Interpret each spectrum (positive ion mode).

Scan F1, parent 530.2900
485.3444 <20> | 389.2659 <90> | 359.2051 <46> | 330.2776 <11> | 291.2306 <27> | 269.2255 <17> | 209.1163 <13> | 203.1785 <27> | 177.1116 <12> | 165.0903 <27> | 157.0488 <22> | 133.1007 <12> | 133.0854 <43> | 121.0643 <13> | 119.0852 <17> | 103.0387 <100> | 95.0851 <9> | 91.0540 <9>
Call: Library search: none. Candidate ion formulas, none certain: C24H45NNaO10+ (92% of fragment height). Low-mass fragments fit 133.1007 C10H13+, 133.0854 C6H13O3+, 121.0643 C8H9O+, 119.0852 C9H11+, 103.0387 C4H7O3+, 95.0851 C7H11+, 91.0540 C7H7+. Possible markers: 133.0854 (polyethylene glycol unit). Retention 842 s.

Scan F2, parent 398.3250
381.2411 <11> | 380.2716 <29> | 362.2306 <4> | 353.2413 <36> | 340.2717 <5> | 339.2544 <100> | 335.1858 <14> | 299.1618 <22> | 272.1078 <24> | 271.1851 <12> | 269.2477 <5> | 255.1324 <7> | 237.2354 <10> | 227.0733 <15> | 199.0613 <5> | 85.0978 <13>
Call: Ion formula C23H44NO4+; adduct and structure open. A better scan would help confirm this. Some main peaks are unassigned, so the spectrum may be mixed. Retention 886 s.

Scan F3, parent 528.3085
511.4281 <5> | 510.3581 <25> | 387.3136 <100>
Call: Likely the lipid LPE 22:5 (C27H46NO7P, [M+H]+). A better scan would help confirm this. Retention 921 s.
Peak formulas, by exact mass: 387.3136 C25H41NO2+•

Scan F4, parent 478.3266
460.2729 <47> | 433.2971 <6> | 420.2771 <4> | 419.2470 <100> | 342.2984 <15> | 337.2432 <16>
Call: Ion formula C24H49NO6P+; adduct and structure open. A better scan would help confirm this. Retention 903 s.

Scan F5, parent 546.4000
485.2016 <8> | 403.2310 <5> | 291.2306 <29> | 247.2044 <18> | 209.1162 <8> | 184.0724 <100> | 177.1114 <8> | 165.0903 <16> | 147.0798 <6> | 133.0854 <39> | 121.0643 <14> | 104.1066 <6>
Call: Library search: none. No formula scored well. Low-mass fragments fit 133.0854 C6H13O3+, 121.0643 C8H9O+, 104.1066 C5H14NO+. Possible markers: 133.0854 (polyethylene glycol unit). Retention 845 s.

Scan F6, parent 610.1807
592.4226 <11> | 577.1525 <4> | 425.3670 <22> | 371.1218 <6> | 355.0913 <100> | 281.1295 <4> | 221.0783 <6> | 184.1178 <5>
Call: Likely siloxane background ion. A better scan would help confirm this. Retention 909 s.

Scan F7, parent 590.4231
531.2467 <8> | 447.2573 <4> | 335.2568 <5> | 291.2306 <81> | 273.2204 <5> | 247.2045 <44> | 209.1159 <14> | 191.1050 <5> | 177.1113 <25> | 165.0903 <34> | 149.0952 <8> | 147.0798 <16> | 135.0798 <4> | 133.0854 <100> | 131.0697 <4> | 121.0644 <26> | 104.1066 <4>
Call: Tentatively CCCCCCCCCc1ccc(OCCOCCOCCOCCOCCOCCOCCOCCO)cc1 or a related isomer (C31H56O9, [M+NH4]+). Class: Phenol ethers. Retention 837 s.
Peak formulas, by exact mass: 447.2573 C22H39O9+; 291.2306 C19H31O2+; 273.2204 C19H29O+; 247.2045 C17H27O+; 209.1159 C12H17O3+; 191.1050 C12H15O2+; 165.0903 C10H13O2+; 149.0952 C10H13O+; 147.0798 C10H11O+; 135.0798 C9H11O+; 131.0697 C6H11O3+; 121.0644 C8H9O+
Structure candidates for C31H56O9 [M+NH4]+, most likely first: 0.23 CCCCCCCCCc1ccc(OCCOCCOCCOCCOCCOCCOCCOCCO)cc1; 0.08 CCCCCCC(C)(C)c1ccc(OCCOCCOCCOCCOCCOCCOCCOCCO)cc1; 0.04 CCCCC(CCCC)c1ccc(OCCOCCOCCOCCOCCOCCOCCOCCO)cc1; 0.04 CCC(C)CCC(CC)c1ccc(OCCOCCOCCOCCOCCOCCOCCOCCO)cc1; 0.61 something else

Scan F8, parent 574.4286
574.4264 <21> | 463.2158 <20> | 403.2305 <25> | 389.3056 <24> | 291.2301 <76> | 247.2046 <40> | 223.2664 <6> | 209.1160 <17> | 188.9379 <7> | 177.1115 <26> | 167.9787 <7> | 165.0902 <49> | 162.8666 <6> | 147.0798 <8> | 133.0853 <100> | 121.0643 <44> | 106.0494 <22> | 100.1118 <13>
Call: Tentative composition C31H60NO8+. Retention 847 s.
Peak formulas, by exact mass: 574.4264 C31H60NO8+ (precursor); 403.2305 C20H35O8+; 291.2301 C19H31O2+; 247.2046 C17H27O+; 209.1160 C12H17O3+; 165.0902 C10H13O2+; 147.0798 C10H11O+; 121.0643 C8H9O+

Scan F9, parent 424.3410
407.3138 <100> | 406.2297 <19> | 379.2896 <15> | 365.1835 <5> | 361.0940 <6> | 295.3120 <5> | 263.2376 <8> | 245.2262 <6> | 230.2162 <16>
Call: Tentative composition C25H46NO4+. Retention 895 s.
Peak formulas, by exact mass: 407.3138 C25H43O4+ (NH3 lost); 245.2262 C18H29+

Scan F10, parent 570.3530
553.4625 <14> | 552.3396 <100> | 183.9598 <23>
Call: Ion formula C30H53NO7P+; adduct and structure open. A better scan would help confirm this. Retention 839 s.

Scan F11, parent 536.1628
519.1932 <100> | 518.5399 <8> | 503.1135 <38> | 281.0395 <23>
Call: Likely siloxane background ion. A better scan would help confirm this. Retention 931 s.

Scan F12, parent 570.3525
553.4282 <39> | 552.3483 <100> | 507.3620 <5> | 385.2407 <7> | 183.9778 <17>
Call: Ion formula C30H53NO7P+; adduct and structure open. A better scan would help confirm this. Retention 932 s.

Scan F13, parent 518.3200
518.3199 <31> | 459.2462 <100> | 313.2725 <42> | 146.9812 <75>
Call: C24H50NNaO7P+; most likely C24H50NO7P as [M+Na]+. No structure assigned. Retention 881 s.
Peak formulas, by exact mass: 518.3199 C24H50NNaO7P+ (precursor); 459.2462 C21H41NaO7P+ (C3H9N lost); 313.2725 C19H37O3+; 146.9812 C2H5NaO4P+

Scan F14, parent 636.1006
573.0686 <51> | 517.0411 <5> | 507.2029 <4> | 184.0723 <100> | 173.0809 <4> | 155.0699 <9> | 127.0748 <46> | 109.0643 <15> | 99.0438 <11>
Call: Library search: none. No formula scored well. Low-mass fragments fit 155.0699 C8H11O3+, 127.0748 C7H11O2+, 109.0643 C7H9O+, 99.0438 C5H7O2+. Retention 929 s.

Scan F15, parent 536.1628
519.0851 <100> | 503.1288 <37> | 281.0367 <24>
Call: Likely siloxane background ion. A better scan would help confirm this. Retention 866 s.

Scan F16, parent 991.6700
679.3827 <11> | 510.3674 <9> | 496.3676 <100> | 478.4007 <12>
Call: Tentative composition C48H101N2O14P2+. This ion alone may not settle the call. Retention 904 s.
Peak formulas, by exact mass: 510.3674 C29H53NO4P+

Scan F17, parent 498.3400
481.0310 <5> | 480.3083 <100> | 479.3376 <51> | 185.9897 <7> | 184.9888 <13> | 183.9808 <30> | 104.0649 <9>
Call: Tentative composition C27H48NO7+. A better scan would help confirm this. Retention 944 s.
Peak formulas, by exact mass: 480.3083 C27H44O7+•

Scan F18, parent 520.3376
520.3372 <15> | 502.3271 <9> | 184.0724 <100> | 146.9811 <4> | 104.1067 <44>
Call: C26H51NO7P+; most likely C26H50NO7P as [M+H]+. No structure assigned. Class: Glycerophospholipids. Retention 880 s.
Peak formulas, by exact mass: 520.3372 C26H51NO7P+ (precursor); 502.3271 C26H49NO6P+ (H2O lost); 184.0724 C5H15NO4P+; 104.1067 C5H14NO+

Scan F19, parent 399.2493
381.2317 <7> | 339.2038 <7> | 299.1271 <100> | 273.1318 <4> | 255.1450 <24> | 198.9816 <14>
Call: Ion formula C18H40O7P+; adduct and structure open. A better scan would help confirm this. Retention 870 s.

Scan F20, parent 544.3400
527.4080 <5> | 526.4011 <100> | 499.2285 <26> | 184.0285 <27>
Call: Ion formula C28H51NO7P+; adduct and structure open. A better scan would help confirm this. Some main peaks are unassigned, so the spectrum may be mixed. Retention 876 s.

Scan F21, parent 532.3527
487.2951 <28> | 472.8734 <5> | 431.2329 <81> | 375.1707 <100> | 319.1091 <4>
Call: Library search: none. Candidate ion formulas, none certain: C31H51NO4P+ (79% of fragment height). Neutral losses: C2H7N to 487.2951. Retention 897 s.

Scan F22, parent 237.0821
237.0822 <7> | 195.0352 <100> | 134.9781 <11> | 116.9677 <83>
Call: Likely calcium adduct ion: CaC8H21O3S+. Retention 889 s.

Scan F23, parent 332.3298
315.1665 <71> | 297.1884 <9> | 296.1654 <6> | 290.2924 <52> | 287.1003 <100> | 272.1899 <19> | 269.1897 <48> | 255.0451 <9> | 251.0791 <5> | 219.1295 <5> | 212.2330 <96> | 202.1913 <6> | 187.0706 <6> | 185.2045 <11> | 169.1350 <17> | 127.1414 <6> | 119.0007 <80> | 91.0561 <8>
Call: Ion formula C23H42N+; adduct and structure open. A better scan would help confirm this. Some main peaks are unassigned, so the spectrum may be mixed. Retention 938 s.

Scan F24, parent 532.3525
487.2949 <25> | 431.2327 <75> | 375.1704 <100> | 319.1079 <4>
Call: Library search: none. Candidate ion formulas, none certain: C31H51NO4P+ (88% of fragment height). Neutral losses: C2H7N to 487.2949. Retention 839 s.

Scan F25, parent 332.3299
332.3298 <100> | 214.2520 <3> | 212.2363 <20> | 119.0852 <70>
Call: Tentatively dodecyl-[(4-ethylphenyl)methyl]-dimethylazanium, CCCCCCCCCCCC[N+](C)(C)Cc1ccc(CC)cc1 or a related isomer (C23H42N, [M]+). Class: Benzene and substituted derivatives. Retention 871 s.
Peak formulas, by exact mass: 332.3298 C23H42N+ (precursor); 214.2520 C14H32N+; 212.2363 C14H30N+; 119.0852 C9H11+
Structure candidates for C23H42N [M]+, most likely first: 0.42 dodecyl-[(4-ethylphenyl)methyl]-dimethylazanium, CCCCCCCCCCCC[N+](C)(C)Cc1ccc(CC)cc1; 0.58 something else

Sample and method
Sample origin: Mus musculus
MS platform: LTQ Orbitrap Velos
Study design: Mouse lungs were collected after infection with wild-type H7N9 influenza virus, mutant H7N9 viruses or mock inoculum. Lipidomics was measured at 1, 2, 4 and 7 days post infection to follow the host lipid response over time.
Run details: time: 4 days; method: lipidomics LC-MS/MS positive mode, LTQ Orbitrap Velos; material: lung
Title: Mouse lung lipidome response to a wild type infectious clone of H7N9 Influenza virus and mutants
